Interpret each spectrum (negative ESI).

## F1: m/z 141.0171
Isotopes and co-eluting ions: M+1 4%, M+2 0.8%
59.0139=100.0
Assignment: C4H6NaO4-; most likely C3H6O2 as [M-H+HCOONa]-. No structure assigned. Another ion of the same compound would help confirm this. Retention 870 s. Collision energy 77.
Peak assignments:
59.0139 C2H3O2- (loss of C2H3NaO2)

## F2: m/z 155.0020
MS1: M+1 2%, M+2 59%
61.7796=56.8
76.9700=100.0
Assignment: Ion formula C3H7O5S-; adduct and structure open. A better scan would help confirm this. Retention 870 s. Collision energy 77.
Peak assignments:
76.9700 CHO2S- (loss of C2H6O3)

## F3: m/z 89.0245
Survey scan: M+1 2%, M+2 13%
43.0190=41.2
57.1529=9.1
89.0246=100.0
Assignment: Ion formula C3H5O3-; adduct and structure open. A better scan would help confirm this. Retention 870 s. Collision energy 77.
Peak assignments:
43.0190 C2H3O- (loss of CH2O2)
89.0246 C3H5O3- (precursor)

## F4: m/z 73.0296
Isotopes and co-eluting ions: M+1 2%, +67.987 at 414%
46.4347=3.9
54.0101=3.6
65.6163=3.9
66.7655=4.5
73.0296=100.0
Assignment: Best ion formula, uncertain: C3H5O2-. A better scan would help confirm this. Retention 870 s. Collision energy 77.

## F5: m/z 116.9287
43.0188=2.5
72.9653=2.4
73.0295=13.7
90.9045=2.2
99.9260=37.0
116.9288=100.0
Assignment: Reads as inorganic or metal-containing ion. Retention 870 s. Collision energy 77.

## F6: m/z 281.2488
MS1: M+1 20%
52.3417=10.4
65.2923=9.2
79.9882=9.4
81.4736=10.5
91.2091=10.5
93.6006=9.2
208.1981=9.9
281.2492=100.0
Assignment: Ion formula C18H33O2-; adduct and structure open. A better scan would help confirm this. Retention 870 s. Collision energy 77.

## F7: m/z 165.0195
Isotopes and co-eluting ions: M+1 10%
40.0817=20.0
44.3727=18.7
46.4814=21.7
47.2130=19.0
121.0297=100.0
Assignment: C8H5O4-; most likely C8H6O4 as [M-H]-. No structure assigned. A better scan would help confirm this. Retention 870 s. Collision energy 77.
Peak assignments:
121.0297 C7H5O2- (loss of CO2)

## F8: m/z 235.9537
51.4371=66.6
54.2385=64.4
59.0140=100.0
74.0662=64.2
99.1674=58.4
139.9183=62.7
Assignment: Reads as inorganic or metal-containing ion. A better scan would help confirm this. Retention 870 s. Collision energy 77.

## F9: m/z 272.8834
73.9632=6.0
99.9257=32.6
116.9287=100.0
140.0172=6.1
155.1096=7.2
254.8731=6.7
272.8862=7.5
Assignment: Reads as inorganic or metal-containing ion. A better scan would help confirm this. Retention 871 s. Collision energy 77.

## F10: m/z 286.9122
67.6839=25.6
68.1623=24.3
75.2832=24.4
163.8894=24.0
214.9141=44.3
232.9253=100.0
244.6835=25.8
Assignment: Reads as inorganic or metal-containing ion. Retention 871 s. Collision energy 77.

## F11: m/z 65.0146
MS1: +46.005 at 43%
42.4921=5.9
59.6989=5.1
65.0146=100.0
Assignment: Best ion formula, uncertain: C3HN2-. A better scan would help confirm this. Retention 871 s. Collision energy 77.

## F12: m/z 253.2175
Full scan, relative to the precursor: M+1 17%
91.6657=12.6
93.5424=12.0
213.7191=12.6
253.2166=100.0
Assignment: Ion formula C16H29O2-; adduct and structure open. A better scan would help confirm this. Retention 872 s. Collision energy 77.

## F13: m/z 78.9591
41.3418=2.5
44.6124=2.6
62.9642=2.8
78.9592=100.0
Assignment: Ion formula O3P-; adduct and structure open. May be an in-source fragment. Retention 873 s. Collision energy 77.

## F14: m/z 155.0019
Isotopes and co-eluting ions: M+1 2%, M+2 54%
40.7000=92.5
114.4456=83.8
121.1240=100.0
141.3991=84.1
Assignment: Best ion formula, uncertain: C3H7O5S-. A better scan would help confirm this. Some main peaks are unassigned, so the spectrum may be mixed. Retention 873 s. Collision energy 77.

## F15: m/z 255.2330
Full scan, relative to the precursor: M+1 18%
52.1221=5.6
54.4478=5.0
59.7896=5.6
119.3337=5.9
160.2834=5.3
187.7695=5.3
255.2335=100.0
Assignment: Ion formula C16H31O2-; adduct and structure open. A better scan would help confirm this. Retention 873 s. Collision energy 77.

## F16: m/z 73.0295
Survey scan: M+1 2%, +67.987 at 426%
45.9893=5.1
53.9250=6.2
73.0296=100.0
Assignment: Best ion formula, uncertain: C3H5O2-. A better scan would help confirm this. Retention 873 s. Collision energy 77.

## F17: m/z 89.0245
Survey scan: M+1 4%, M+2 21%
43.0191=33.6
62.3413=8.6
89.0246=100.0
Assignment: Ion formula C3H5O3-; adduct and structure open. A better scan would help confirm this. Retention 873 s. Collision energy 77.
Peak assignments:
43.0191 C2H3O- (loss of CH2O2)
89.0246 C3H5O3- (precursor)

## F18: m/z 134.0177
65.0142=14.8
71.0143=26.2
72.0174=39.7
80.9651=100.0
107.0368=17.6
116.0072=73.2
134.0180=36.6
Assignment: Ion formula C4H5O5-; adduct and structure open. What was isolated is the M+1 isotope of that ion. The spectrum may be mixed. Retention 874 s. Collision energy 77.

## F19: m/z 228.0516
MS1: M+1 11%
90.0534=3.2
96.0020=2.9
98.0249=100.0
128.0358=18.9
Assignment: C9H10NO6-; most likely C9H11NO6 as [M-H]-. No structure assigned. Retention 874 s. Collision energy 77.
Peak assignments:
98.0249 C4H4NO2- (loss of C5H6O4)
128.0358 C5H6NO3- (loss of C4H4O3)
Possible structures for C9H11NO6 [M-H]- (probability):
2-(2,5-dioxopyrrolidin-1-yl)pentanedioic acid, O=C(O)CCC(C(=O)O)N1C(=O)CCC1=O 0.14
3-(2,5-dioxopyrrolidin-1-yl)-4-methoxy-4-oxobutanoic acid, COC(=O)C(CC(=O)O)N1C(=O)CCC1=O 0.03
none of these 0.83

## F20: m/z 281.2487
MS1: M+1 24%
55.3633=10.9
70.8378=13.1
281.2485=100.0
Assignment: Ion formula C18H33O2-; adduct and structure open. A better scan would help confirm this. Retention 874 s. Collision energy 77.

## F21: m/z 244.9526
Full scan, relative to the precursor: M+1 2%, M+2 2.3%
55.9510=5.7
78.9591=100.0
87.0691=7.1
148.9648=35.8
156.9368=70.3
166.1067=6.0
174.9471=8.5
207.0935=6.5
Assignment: Reads as inorganic or metal-containing ion. Retention 875 s. Collision energy 77.

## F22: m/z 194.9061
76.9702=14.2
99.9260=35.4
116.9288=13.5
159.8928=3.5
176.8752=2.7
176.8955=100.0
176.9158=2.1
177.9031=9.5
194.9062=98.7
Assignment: Reads as inorganic or metal-containing ion. Retention 875 s. Collision energy 77.

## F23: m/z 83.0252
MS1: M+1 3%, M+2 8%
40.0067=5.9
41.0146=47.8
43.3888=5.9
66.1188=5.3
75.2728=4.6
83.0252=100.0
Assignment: C3H3N2O-; most likely C3H4N2O as [M-H]-. No structure assigned. Retention 875 s. Collision energy 77.
Possible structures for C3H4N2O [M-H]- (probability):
N-cyanoacetamide, CC(=O)NC#N 0.45
none of these 0.55

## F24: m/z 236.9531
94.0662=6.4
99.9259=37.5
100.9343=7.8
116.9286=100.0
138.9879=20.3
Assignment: Reads as inorganic or metal-containing ion. A better scan would help confirm this. Retention 876 s. Collision energy 77.

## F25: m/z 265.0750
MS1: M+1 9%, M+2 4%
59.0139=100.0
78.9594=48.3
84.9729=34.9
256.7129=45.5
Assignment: Best ion formula, uncertain: C10H17O6S-. A better scan would help confirm this. Retention 876 s. Collision energy 77.

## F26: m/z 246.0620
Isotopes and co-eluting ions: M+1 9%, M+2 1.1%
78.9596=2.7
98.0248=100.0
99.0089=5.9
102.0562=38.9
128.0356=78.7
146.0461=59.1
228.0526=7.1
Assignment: Likely N(2)-Succinylglutamate, O=C(O)CCC(=O)NC(CCC(=O)O)C(=O)O (C9H13NO7, [M-H]-). Likely class: Carboxylic acids and derivatives. Retention 876 s. Collision energy 77.
Peak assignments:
98.0248 C4H4NO2- (loss of C5H8O5)
99.0089 C4H3O3- (*C(=O)CCC(=O)O)
102.0562 C4H8NO2- (loss of C5H4O5)
128.0356 C5H6NO3- (loss of C4H6O4)
146.0461 C5H8NO4- (*NC(CCC(=O)O)C(=O)O)
Possible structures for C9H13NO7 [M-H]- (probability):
N(2)-Succinylglutamate, O=C(O)CCC(=O)NC(CCC(=O)O)C(=O)O 0.71
none of these 0.29

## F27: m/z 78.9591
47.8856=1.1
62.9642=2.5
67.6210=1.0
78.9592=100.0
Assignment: Ion formula O3P-; adduct and structure open. May be an in-source fragment. Retention 877 s. Collision energy 77.

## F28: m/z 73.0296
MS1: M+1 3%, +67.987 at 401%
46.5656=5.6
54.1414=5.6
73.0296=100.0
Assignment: Ion formula C3H5O2-; adduct and structure open. A better scan would help confirm this. Retention 877 s. Collision energy 77.

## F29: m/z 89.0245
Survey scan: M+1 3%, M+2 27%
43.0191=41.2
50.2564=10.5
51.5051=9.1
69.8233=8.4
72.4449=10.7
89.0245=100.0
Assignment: Ion formula C3H5O3-; adduct and structure open. A better scan would help confirm this. Retention 877 s. Collision energy 77.
Peak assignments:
43.0191 C2H3O- (loss of CH2O2)
89.0245 C3H5O3- (precursor)

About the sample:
Organism: Escherichia coli
Acquired on: Thermo Orbitrap Exploris 240
Preparation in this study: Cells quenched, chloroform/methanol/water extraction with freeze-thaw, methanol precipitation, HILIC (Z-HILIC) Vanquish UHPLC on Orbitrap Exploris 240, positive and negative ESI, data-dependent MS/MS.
Dose: 4x MIC
Material: bacterial cell pellet
Time: 0 h
Strain: clinical isolate
Project: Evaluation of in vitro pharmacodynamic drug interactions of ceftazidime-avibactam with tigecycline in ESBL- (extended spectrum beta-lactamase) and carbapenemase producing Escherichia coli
